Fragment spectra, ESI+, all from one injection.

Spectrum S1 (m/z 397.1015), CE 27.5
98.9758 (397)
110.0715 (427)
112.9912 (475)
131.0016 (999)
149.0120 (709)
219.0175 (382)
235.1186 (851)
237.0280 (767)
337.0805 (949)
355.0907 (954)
Likely calcium adduct ion: CaC13H25O11+. (p = 0.87).

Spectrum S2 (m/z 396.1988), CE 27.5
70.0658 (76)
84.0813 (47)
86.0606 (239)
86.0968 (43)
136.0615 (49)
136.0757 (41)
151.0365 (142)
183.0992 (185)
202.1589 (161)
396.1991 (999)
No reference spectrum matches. Tentative formulas, best first: C16H26N7O5+ (80% of fragment height). Fragments with one fitting formula: 136.0757 C8H10NO+, 136.0615 C5H6N5+, 86.0968 C5H12N+, 86.0606 C4H8NO+, 84.0813 C5H10N+. Often a marker: 136.0757 (tyrosine immonium), 136.0615 (protonated adenine), 86.0968 (leucine or isoleucine immonium); isomers are possible.

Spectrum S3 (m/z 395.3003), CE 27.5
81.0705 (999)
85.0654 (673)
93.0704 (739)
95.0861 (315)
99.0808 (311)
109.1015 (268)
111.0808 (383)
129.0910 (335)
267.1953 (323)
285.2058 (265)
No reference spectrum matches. No confident formula. Fragments with one fitting formula: 129.0910 C7H13O2+, 111.0808 C7H11O+, 109.1015 C8H13+, 99.0808 C6H11O+, 95.0861 C7H11+, 93.0704 C7H9+, 85.0654 C5H9O+.

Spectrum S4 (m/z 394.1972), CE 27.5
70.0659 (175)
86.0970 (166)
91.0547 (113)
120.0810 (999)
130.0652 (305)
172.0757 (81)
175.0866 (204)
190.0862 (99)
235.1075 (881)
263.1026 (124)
Ion C19H28N3O6+, likely [M+H]+ of C19H27N3O6; structure open. Class: Polypeptides. (p = 0.98).
Peak formulas, by exact mass: 70.0659 C4H8N+; 86.0970 C5H12N+; 91.0547 C7H7+; 120.0810 C8H10N+; 130.0652 C9H8N+; 172.0757 C11H10NO+; 175.0866 C10H11N2O+; 190.0862 C11H12NO2+; 235.1075 C12H15N2O3+; 263.1026 C13H15N2O4+
Chance of each structure for C19H27N3O6 [M+H]+: Asp-Phe-Leu, CC(C)CC(NC(=O)C(Cc1ccccc1)NC(=O)C(N)CC(=O)O)C(=O)O 0.30; Asp-Phe-Ile, CCC(C)C(NC(=O)C(Cc1ccccc1)NC(=O)C(N)CC(=O)O)C(=O)O 0.18; something else 0.52

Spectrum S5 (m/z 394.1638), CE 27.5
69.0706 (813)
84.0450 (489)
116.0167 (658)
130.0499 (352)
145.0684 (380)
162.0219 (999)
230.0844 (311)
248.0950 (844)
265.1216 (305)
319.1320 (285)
Tentatively NC(CCC(=O)NC(CSCCCCCO)C(=O)NCC(=O)O)C(=O)O or a related isomer (C15H27N3O7S, [M+H]+). Class: Carboxylic acids and derivatives. (p = 0.51).
Peak formulas, by exact mass: 69.0706 C5H9+; 84.0450 C4H6NO+; 116.0167 C4H6NOS+; 130.0499 C5H8NO3+; 145.0684 C7H13OS+; 162.0219 C5H8NO3S+; 230.0844 C10H16NO3S+; 248.0950 C10H18NO4S+; 265.1216 C10H21N2O4S+; 319.1320 C13H23N2O5S+
Chance of each structure for C15H27N3O7S [M+H]+: NC(CCC(=O)NC(CSCCCCCO)C(=O)NCC(=O)O)C(=O)O 0.11; CCCC(O)CSCC(NC(=O)CCC(N)C(=O)O)C(=O)NCC(=O)O 0.06; something else 0.83

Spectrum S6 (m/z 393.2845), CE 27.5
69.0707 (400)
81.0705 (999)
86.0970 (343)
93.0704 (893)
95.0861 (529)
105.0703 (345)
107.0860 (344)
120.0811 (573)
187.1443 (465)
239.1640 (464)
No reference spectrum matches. No confident formula. Fragments with one fitting formula: 120.0811 C8H10N+, 107.0860 C8H11+, 105.0703 C8H9+, 95.0861 C7H11+, 93.0704 C7H9+, 86.0970 C5H12N+. Often a marker: 120.0811 (phenylalanine immonium), 86.0970 (leucine or isoleucine immonium); isomers are possible.

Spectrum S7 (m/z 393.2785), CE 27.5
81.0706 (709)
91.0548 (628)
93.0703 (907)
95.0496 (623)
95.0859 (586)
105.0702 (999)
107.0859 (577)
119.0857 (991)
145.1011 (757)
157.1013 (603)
Ion C27H37O2+, likely [M+H]+ of C27H36O2; structure open. Class: Prenol lipids. (p = 0.74).
Peak formulas, by exact mass: 81.0706 C6H9+; 91.0548 C7H7+; 93.0703 C7H9+; 95.0496 C6H7O+; 95.0859 C7H11+; 105.0702 C8H9+; 107.0859 C8H11+; 119.0857 C9H11+; 145.1011 C11H13+; 157.1013 C12H13+
Chance of each structure for C27H36O2 [M+H]+: 3-hydroxy-10'-apo-alpha-carotenal, CC(C=CC=O)=CC=CC=C(C)C=CC=C(C)C=CC1C(C)=CC(O)CC1(C)C 0.37; something else 0.63

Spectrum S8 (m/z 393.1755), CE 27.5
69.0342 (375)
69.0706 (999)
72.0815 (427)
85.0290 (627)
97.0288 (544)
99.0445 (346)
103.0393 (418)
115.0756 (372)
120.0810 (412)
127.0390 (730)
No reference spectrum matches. No confident formula. Precursor loses C12H20O10 to 69.0706. Fragments with one fitting formula: 127.0390 C6H7O3+, 120.0810 C8H10N+, 115.0756 C6H11O2+, 103.0393 C4H7O3+, 99.0445 C5H7O2+, 97.0288 C5H5O2+, 85.0290 C4H5O2+. Often a marker: 120.0810 (phenylalanine immonium); isomers are possible.

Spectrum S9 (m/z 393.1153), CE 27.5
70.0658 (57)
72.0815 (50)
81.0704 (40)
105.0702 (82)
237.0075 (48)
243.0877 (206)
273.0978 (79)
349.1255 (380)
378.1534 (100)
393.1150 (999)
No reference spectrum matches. No confident formula. Precursor loses CO2 to 349.1255. Fragments with one fitting formula: 105.0702 C8H9+, 81.0704 C6H9+.

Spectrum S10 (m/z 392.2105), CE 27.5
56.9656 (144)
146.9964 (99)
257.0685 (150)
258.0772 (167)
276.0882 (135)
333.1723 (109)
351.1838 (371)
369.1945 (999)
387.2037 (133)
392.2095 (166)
Likely calcium adduct ion: CaC17H37N2O3Cl+. (p = 0.60).

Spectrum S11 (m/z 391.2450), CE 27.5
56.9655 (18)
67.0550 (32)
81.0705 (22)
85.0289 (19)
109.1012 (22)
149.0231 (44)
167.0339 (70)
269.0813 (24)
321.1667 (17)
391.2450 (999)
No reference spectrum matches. No confident formula. Fragments with one fitting formula: 149.0231 C8H5O3+, 109.1012 C8H13+, 85.0289 C4H5O2+. Often a marker: 149.0231 (phthalate); isomers are possible.

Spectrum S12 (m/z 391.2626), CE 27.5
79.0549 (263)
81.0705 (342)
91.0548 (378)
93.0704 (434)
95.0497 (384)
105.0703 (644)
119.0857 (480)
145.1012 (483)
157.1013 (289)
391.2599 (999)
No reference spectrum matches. Tentative formulas, best first: C27H35O2+ (81% of fragment height); C19H39N2O4S+ (86% of fragment height). Under C27H35O2+: fragments: 157.1013 C12H13+, 145.1012 C11H13+, 119.0857 C9H11+, 105.0703 C8H9+, 95.0497 C6H7O+, 93.0704 C7H9+, 91.0548 C7H7+, 81.0705 C6H9+, 79.0549 C6H7+.

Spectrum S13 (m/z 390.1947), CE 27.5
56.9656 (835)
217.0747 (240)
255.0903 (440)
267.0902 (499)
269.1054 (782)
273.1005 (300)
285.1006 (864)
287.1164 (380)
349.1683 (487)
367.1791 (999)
Likely metal adduct ion. (p = 0.69).

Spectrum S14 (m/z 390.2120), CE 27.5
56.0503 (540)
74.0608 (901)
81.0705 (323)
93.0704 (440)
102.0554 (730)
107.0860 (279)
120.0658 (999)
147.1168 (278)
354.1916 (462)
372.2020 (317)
Ion C18H32NO8+, likely [M+H]+ of C18H31NO8; structure open. (p = 0.84).
Peak formulas, by exact mass: 56.0503 C3H6N+; 74.0608 C3H8NO+; 81.0705 C6H9+; 93.0704 C7H9+; 102.0554 C4H8NO2+; 107.0860 C8H11+; 120.0658 C4H10NO3+; 147.1168 C11H15+; 354.1916 C18H28NO6+; 372.2020 C18H30NO7+

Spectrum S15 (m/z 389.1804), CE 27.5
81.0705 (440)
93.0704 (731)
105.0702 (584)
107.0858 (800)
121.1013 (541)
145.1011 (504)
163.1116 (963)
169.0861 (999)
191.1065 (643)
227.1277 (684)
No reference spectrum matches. No confident formula. Precursor loses C6H10O5 to 227.1277. Fragments with one fitting formula: 169.0861 C9H13O3+, 163.1116 C11H15O+, 145.1011 C11H13+, 121.1013 C9H13+, 107.0858 C8H11+, 105.0702 C8H9+, 93.0704 C7H9+.

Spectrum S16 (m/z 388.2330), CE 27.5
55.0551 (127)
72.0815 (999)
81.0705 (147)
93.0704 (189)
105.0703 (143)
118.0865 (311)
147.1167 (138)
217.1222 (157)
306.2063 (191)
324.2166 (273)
Ion C19H34NO7+, likely [M+H]+ of C19H33NO7; structure open. Class: Carboxylic acids and derivatives. (p = 0.83).
Peak formulas, by exact mass: 55.0551 C4H7+; 72.0815 C4H10N+; 81.0705 C6H9+; 93.0704 C7H9+; 105.0703 C8H9+; 118.0865 C5H12NO2+; 147.1167 C11H15+; 306.2063 C18H28NO3+; 324.2166 C18H30NO4+

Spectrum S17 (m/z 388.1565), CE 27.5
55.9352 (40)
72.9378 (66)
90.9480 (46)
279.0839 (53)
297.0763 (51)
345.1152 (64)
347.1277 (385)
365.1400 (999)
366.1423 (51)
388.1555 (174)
Likely iron adduct ion: FeC17H33N2O2Cl+. (p = 0.62).

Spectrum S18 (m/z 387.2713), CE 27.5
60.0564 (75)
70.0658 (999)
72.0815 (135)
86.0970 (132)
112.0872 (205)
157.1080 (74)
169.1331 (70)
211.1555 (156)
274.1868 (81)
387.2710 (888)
Ion C17H35N6O4+, likely [M+H]+ of C17H34N6O4; structure open. Class: Polypeptides. (p = 0.96).
Peak formulas, by exact mass: 70.0658 C4H8N+; 72.0815 C4H10N+; 86.0970 C5H12N+; 112.0872 C5H10N3+; 157.1080 C6H13N4O+; 169.1331 C9H17N2O+; 211.1555 C10H19N4O+; 274.1868 C11H24N5O3+; 387.2710 C17H35N6O4+ (precursor)
Chance of each structure for C17H34N6O4 [M+H]+: Arg-Val-Ile, CCC(C)C(NC(=O)C(NC(=O)C(N)CCCN=C(N)N)C(C)C)C(=O)O 0.17; Arg-Val-Leu, CC(C)CC(NC(=O)C(NC(=O)C(N)CCCN=C(N)N)C(C)C)C(=O)O 0.09; something else 0.74

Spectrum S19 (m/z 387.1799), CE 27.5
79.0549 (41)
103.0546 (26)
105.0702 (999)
Tentative composition C22H27O6+. (p = 0.86).
Peak formulas, by exact mass: 79.0549 C6H7+; 105.0702 C8H9+

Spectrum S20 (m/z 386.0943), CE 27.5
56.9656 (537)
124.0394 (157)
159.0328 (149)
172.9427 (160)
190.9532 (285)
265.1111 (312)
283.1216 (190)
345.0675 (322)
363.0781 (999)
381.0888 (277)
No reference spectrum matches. No confident formula. Fragments with one fitting formula: 124.0394 C6H6NO2+.

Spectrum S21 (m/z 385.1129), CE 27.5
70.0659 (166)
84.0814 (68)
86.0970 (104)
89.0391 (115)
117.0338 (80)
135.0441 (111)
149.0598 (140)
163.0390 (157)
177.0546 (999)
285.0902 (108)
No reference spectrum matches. No confident formula. Fragments with one fitting formula: 89.0391 C7H5+, 86.0970 C5H12N+.

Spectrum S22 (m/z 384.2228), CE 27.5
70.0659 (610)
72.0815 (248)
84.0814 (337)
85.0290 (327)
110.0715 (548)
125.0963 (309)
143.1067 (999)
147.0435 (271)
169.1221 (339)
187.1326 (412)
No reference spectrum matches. No confident formula. Fragments with one fitting formula: 169.1221 C10H17O2+, 143.1067 C8H15O2+, 125.0963 C8H13O+, 110.0715 C5H8N3+. Often a marker: 110.0715 (histidine immonium); isomers are possible.

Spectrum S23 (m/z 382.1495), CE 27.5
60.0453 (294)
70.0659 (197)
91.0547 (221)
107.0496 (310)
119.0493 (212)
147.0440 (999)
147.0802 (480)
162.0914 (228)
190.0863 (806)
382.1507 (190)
Tentative composition C18H24NO8+. (p = 0.78).
Peak formulas, by exact mass: 60.0453 C2H6NO+; 70.0659 C4H8N+; 91.0547 C7H7+; 107.0496 C7H7O+; 119.0493 C8H7O+; 147.0440 C9H7O2+; 147.0802 C10H11O+; 162.0914 C10H12NO+; 190.0863 C11H12NO2+; 382.1507 C18H24NO8+ (precursor)

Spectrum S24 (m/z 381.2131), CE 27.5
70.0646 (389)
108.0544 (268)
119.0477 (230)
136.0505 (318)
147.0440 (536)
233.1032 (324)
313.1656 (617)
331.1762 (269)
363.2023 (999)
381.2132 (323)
Tentative composition C18H29N4O5+. (p = 0.73).
Peak formulas, by exact mass: 70.0646 C4H8N+; 119.0477 C6H5N3+•; 136.0505 C6H6N3O+; 147.0440 C9H7O2+; 233.1032 C11H13N4O2+; 313.1656 C17H21N4O2+; 331.1762 C17H23N4O3+; 363.2023 C18H27N4O4+; 381.2132 C18H29N4O5+ (precursor)

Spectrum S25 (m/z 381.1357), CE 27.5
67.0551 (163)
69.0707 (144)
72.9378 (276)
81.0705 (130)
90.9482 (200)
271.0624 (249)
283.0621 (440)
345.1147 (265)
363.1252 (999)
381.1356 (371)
Likely iron adduct ion: FeC18H29O5+. (p = 0.66).

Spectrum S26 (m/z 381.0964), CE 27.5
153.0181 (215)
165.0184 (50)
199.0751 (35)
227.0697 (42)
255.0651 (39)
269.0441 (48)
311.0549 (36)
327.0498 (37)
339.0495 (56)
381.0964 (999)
Ion C21H17O7+, likely [M+H]+ of C21H16O7; structure open. (p = 0.84).
Peak formulas, by exact mass: 153.0181 C7H5O4+; 165.0184 C8H5O4+; 199.0751 C13H11O2+; 227.0697 C14H11O3+; 255.0651 C15H11O4+; 269.0441 C15H9O5+; 311.0549 C17H11O6+; 327.0498 C17H11O7+; 339.0495 C18H11O7+; 381.0964 C21H17O7+ (precursor)

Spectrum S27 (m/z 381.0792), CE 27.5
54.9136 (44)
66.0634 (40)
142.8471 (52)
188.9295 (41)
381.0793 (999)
Likely inorganic or metal-containing ion. (p = 0.65).

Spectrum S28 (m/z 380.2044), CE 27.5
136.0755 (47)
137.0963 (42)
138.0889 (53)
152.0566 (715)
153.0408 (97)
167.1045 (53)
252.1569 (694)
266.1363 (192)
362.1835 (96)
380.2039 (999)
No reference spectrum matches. No confident formula. Fragments with one fitting formula: 137.0963 C9H13O+, 136.0755 C8H10NO+.

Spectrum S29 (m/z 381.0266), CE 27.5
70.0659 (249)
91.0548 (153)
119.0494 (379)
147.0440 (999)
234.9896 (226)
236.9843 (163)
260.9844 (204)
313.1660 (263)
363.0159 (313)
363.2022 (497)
Likely metal adduct ion. (p = 0.57).

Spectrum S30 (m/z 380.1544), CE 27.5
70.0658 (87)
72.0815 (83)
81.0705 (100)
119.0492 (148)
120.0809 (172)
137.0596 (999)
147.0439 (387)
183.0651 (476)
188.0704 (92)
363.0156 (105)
Tentative composition C15H26NO10+. (p = 0.59).
Peak formulas, by exact mass: 81.0705 C6H9+; 119.0492 C8H7O+; 137.0596 C8H9O2+; 147.0439 C9H7O2+; 183.0651 C9H11O4+; 188.0704 C11H10NO2+

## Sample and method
Organism listed for the study: Vachellia farnesiana
Mass spectrometer: Q Exactive
Project: Reference metabolome of Vachellia farnesiana, several tissues, redundant spectra removed
